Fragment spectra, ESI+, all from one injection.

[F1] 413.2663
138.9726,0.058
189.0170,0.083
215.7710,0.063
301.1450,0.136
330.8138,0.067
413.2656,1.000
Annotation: The ion is C24H38NaO4+. Retention 2.2 min.

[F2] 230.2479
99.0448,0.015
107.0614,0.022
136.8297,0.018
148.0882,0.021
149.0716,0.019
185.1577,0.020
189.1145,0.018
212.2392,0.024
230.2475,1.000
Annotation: Tentative composition C14H32NO+. Retention 4.4 min.

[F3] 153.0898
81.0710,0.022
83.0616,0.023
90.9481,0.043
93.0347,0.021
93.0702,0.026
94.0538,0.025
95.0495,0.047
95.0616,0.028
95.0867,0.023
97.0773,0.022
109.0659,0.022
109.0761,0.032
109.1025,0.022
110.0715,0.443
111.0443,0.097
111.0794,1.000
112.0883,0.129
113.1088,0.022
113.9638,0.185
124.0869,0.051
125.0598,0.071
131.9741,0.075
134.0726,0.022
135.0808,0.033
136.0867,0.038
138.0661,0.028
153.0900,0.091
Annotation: Tentative composition C9H13O2+. May be an in-source fragment. Retention 4.5 min.

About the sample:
Organism: Homo sapiens
Mass spectrometer: Q Exactive
Preparation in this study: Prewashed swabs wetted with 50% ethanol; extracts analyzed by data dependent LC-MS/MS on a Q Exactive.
Material: skin and surface swab
Extract: 50% ethanol swab
Study: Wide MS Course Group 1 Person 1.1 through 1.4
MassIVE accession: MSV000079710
